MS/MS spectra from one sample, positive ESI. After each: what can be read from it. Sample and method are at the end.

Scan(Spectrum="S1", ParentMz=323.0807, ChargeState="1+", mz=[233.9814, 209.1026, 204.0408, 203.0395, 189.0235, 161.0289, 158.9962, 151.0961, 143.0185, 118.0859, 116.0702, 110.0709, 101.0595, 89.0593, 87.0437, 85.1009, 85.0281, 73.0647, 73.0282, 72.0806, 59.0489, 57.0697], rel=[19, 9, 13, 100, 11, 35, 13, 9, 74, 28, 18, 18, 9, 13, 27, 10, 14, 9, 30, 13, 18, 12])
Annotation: Neutral losses: C6H10O5 to 161.0289, C6H12O6 to 143.0185. Fragments with one fitting formula: 151.0961 C6H15O4+, 118.0859 C5H12NO2+, 116.0702 C5H10NO2+, 110.0709 C5H8N3+, 101.0595 C5H9O2+, 89.0593 C4H9O2+, 87.0437 C4H7O2+, 85.1009 C6H13+, 85.0281 C4H5O2+, 73.0647 C4H9O+, 73.0282 C3H5O2+, 72.0806 C4H10N+, 59.0489 C3H7O+, 57.0697 C4H9+. Possible markers: 110.0709 (histidine immonium). Observed at 397 s.

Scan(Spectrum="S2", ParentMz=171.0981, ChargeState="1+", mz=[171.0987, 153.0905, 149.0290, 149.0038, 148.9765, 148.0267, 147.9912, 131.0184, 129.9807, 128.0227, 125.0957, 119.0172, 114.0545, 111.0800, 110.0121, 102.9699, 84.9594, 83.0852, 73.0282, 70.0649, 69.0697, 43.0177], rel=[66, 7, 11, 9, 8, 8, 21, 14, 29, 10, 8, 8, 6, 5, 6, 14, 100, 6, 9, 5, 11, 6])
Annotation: Fragments with one fitting formula: 114.0545 C5H8NO2+. Observed at 402 s.

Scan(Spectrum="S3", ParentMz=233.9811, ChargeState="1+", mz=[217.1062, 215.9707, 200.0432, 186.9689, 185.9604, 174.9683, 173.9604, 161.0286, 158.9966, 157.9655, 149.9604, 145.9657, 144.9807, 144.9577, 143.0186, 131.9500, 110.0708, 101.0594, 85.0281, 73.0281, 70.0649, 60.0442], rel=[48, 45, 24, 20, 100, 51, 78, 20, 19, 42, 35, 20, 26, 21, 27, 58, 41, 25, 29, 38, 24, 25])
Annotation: Probably not a sample metabolite as such: iron adduct ion, FeC6H10O6+. (p = 0.80). Observed at 403 s.

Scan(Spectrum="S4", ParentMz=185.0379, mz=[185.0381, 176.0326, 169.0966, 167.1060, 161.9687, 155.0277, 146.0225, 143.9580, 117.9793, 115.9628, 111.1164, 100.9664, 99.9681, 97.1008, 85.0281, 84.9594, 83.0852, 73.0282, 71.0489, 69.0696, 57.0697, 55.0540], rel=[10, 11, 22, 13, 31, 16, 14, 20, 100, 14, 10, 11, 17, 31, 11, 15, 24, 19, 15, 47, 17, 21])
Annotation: Neutral losses: CH2O to 155.0277. Fragments with one fitting formula: 85.0281 C4H5O2+, 73.0282 C3H5O2+, 71.0489 C4H7O+, 69.0696 C5H9+, 57.0697 C4H9+, 55.0540 C4H7+. Observed at 404 s.

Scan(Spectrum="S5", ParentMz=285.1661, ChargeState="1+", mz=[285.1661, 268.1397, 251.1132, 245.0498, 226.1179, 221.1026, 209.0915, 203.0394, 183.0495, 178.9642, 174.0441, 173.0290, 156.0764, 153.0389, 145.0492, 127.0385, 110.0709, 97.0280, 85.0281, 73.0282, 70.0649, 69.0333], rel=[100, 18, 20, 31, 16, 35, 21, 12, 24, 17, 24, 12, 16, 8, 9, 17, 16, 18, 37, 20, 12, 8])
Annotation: Neutral losses: NH3 to 268.1397. Fragments with one fitting formula: 156.0764 C6H10N3O2+, 110.0709 C5H8N3+, 85.0281 C4H5O2+, 73.0282 C3H5O2+, 70.0649 C4H8N+, 69.0333 C4H5O+. Possible markers: 110.0709 (histidine immonium), 70.0649 (proline immonium). Observed at 393 s.

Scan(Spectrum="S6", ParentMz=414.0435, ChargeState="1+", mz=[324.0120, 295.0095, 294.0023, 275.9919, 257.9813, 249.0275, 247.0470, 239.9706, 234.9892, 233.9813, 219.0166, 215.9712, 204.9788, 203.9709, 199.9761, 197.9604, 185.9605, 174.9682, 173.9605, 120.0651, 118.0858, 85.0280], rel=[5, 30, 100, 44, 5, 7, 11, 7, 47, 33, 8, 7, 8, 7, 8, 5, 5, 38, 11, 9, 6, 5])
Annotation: Reads as inorganic or metal-containing ion. (p = 0.80). Observed at 404 s.

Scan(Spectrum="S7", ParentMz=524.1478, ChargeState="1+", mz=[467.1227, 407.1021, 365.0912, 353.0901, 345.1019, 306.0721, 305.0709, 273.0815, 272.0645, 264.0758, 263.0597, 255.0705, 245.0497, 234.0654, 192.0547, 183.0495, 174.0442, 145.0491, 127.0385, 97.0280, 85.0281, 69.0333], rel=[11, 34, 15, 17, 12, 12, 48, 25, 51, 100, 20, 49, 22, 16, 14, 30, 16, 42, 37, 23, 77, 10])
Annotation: Fragments with one fitting formula: 145.0491 C6H9O4+, 127.0385 C6H7O3+, 97.0280 C5H5O2+, 85.0281 C4H5O2+, 69.0333 C4H5O+. Observed at 397 s.

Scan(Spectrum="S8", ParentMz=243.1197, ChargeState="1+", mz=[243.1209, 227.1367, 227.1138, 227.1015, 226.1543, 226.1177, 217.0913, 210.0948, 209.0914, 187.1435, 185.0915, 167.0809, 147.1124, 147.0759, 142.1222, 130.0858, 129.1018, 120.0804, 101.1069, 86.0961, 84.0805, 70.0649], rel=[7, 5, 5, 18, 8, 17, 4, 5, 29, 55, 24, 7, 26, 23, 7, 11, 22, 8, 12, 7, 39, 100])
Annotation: Fragments with one fitting formula: 167.0809 C8H11N2O2+, 147.1124 C6H15N2O2+, 120.0804 C8H10N+, 101.1069 C5H13N2+, 86.0961 C5H12N+, 84.0805 C5H10N+, 70.0649 C4H8N+. Possible markers: 84.0805 (lysine or pipecolate immonium), 70.0649 (proline immonium). Observed at 395 s.

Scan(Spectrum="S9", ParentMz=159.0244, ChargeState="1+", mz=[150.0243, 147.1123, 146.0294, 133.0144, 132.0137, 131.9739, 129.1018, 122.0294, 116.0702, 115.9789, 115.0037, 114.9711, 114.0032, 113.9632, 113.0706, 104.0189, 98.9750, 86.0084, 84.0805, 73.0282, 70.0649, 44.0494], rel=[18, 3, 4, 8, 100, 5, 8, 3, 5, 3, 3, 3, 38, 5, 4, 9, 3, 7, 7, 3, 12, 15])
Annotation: Neutral losses: HCN to 132.0137, CH3NO to 114.0032. Observed at 397 s.

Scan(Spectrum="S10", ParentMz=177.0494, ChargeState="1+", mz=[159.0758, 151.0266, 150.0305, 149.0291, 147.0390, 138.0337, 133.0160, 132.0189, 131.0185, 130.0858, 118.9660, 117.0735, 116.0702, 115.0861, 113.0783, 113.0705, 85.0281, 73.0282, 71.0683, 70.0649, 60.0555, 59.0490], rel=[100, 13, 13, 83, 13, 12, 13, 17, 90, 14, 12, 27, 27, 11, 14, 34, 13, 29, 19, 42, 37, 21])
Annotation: Neutral losses: CH2O to 147.0390. Fragments with one fitting formula: 73.0282 C3H5O2+. Observed at 394 s.

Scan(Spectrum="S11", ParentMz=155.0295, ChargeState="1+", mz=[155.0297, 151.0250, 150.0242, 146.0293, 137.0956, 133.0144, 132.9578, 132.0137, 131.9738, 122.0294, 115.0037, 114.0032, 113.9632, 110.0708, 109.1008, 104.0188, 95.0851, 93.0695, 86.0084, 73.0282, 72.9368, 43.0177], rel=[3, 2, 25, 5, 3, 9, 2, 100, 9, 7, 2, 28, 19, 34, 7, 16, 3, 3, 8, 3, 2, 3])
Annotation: Probably not a sample metabolite as such: magnesium adduct ion, MgC4H7N2O3+. A better scan would help confirm this. (p = 0.72). Observed at 404 s.

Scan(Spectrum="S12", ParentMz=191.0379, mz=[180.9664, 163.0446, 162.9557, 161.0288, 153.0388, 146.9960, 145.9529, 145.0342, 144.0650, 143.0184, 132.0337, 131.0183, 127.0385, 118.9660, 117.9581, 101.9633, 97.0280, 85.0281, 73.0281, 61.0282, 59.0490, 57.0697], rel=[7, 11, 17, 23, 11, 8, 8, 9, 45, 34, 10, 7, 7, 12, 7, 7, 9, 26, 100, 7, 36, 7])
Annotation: Fragments with one fitting formula: 127.0385 C6H7O3+, 97.0280 C5H5O2+, 85.0281 C4H5O2+, 73.0281 C3H5O2+, 61.0282 C2H5O2+, 59.0490 C3H7O+, 57.0697 C4H9+. Observed at 404 s.

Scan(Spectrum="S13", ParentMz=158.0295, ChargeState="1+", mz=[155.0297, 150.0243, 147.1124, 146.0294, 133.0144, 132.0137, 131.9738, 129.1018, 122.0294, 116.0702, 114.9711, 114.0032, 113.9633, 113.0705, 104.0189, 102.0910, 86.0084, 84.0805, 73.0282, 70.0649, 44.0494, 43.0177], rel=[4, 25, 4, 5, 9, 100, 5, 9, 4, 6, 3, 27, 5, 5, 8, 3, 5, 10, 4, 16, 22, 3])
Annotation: Unknown. Observed at 396 s.

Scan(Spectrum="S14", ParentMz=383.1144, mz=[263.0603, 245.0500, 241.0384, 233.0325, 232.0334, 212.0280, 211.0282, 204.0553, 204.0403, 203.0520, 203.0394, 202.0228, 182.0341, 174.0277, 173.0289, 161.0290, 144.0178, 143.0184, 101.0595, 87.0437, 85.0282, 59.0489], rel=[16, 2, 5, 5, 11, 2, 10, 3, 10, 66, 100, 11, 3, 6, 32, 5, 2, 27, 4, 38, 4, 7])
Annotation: Neutral losses: C6H12O6 to 203.0520. Fragments with one fitting formula: 87.0437 C4H7O2+, 59.0489 C3H7O+. Tentative formulas, best first: C12H24NaO12+ (score 0.30, explains 78%). Observed at 390 s.

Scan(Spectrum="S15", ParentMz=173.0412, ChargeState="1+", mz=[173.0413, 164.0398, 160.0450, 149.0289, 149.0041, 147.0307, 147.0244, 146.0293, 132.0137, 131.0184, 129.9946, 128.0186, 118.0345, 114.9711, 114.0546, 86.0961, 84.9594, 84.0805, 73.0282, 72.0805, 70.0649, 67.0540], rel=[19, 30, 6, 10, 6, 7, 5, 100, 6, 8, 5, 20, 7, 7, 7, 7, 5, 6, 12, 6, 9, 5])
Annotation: Probably not a sample metabolite as such: magnesium adduct ion, MgC4H9N2O4+. (p = 0.68). Observed at 406 s.

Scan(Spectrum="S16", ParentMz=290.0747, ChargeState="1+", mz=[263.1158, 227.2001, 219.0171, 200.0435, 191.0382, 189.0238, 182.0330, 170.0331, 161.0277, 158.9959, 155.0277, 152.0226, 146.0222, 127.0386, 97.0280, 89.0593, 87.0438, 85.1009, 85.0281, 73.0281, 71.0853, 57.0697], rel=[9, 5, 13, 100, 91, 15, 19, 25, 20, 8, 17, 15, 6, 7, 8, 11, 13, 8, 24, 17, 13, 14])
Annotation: Fragments with one fitting formula: 127.0386 C6H7O3+, 97.0280 C5H5O2+, 89.0593 C4H9O2+, 87.0438 C4H7O2+, 85.1009 C6H13+, 85.0281 C4H5O2+, 73.0281 C3H5O2+, 71.0853 C5H11+, 57.0697 C4H9+. Observed at 390 s.

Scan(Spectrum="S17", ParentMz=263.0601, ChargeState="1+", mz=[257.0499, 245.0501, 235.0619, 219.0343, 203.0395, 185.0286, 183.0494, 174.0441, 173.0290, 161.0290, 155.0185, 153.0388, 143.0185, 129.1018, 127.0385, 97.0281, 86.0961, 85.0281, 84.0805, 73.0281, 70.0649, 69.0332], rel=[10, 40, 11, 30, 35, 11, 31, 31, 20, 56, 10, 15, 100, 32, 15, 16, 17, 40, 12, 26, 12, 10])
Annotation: Neutral losses: H2O to 245.0501, C2H4O2 to 203.0395. Fragments with one fitting formula: 73.0281 C3H5O2+, 70.0649 C4H8N+. Observed at 394 s.

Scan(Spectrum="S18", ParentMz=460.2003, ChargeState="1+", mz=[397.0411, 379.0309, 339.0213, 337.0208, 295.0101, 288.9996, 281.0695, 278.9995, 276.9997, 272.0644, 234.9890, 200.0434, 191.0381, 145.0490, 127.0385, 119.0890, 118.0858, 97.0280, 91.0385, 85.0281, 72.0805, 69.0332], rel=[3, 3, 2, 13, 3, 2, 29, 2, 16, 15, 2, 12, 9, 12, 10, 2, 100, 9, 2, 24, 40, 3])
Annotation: Fragments with one fitting formula: 145.0490 C6H9O4+, 127.0385 C6H7O3+, 118.0858 C5H12NO2+, 97.0280 C5H5O2+, 85.0281 C4H5O2+, 72.0805 C4H10N+. Observed at 404 s.

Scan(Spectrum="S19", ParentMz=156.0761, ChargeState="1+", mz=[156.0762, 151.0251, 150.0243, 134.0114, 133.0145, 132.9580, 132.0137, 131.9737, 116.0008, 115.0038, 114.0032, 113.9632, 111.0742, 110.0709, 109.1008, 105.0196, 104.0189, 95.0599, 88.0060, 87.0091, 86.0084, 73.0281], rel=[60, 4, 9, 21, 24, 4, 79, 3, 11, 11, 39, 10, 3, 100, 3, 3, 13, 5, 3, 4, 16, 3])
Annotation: Ion C6H10N3O2+, likely [M+H]+ of C6H9N3O2; structure open. Much of the strong signal is not assigned to this ion. Observed at 396 s.

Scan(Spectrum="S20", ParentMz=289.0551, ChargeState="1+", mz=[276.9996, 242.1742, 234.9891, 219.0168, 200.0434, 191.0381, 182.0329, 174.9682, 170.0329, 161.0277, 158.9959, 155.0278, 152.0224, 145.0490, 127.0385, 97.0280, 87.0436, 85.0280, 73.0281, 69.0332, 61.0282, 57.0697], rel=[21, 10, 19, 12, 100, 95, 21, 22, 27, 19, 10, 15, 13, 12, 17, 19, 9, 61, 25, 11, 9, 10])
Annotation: Fragments with one fitting formula: 145.0490 C6H9O4+, 127.0385 C6H7O3+, 97.0280 C5H5O2+, 87.0436 C4H7O2+, 85.0280 C4H5O2+, 73.0281 C3H5O2+, 69.0332 C4H5O+, 61.0282 C2H5O2+, 57.0697 C4H9+. Observed at 404 s.

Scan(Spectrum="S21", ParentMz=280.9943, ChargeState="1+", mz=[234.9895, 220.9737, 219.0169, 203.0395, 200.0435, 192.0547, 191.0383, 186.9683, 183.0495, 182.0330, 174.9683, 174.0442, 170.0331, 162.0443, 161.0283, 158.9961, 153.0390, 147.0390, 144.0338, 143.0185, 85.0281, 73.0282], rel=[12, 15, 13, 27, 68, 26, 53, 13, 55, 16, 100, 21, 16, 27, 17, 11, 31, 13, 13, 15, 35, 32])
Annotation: Neutral losses: CH2O2 to 234.9895, C2H4O2 to 220.9737. Fragments with one fitting formula: 85.0281 C4H5O2+, 73.0282 C3H5O2+. Observed at 399 s.

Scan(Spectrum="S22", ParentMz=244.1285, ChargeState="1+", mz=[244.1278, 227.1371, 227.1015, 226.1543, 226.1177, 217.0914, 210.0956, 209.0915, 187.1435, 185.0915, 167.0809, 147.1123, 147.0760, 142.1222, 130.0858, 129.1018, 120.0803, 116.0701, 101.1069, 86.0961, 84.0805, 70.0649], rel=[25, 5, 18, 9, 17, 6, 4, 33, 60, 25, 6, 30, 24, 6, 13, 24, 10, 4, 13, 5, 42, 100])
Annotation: Likely Pro-Gln, NC(=O)CCC(NC(=O)C1CCCN1)C(=O)O or a close isomer (C10H17N3O4, [M+H]+). (p = 0.75). Observed at 396 s.
Annotated peaks: 70.0649 = C4H8N+; 84.0805 = C5H10N+; 86.0961 = C5H12N+; 101.1069 = C5H13N2+; 116.0701 = C5H10NO2+; 120.0803 = C8H10N+; 129.1018 = C6H13N2O+; 130.0858 = C6H12NO2+; 142.1222 = C8H16NO+; 147.0760 = C5H11N2O3+ (loss of C5H7NO); 147.1123 = C6H15N2O2+ (loss of C4H3NO2); 167.0809 = C8H11N2O2+ (loss of C2H7NO2); 185.0915 = C8H13N2O3+ (loss of C2H5NO); 209.0915 = C10H13N2O3+ (loss of H2O + NH3); 226.1177 = C10H16N3O3+ (loss of H2O); 227.1015 = C10H15N2O4+ (loss of NH3); 244.1278 = C10H18N3O4+ precursor
Chance of each structure for C10H17N3O4 [M+H]+: Pro-Gln, NC(=O)CCC(NC(=O)C1CCCN1)C(=O)O: 75%; none of these: 25%

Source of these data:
Organism or sample type: Archangium primigenium
Mass spectrometer: Orbitrap Fusion
Method: Orbitrap Fusion
Study: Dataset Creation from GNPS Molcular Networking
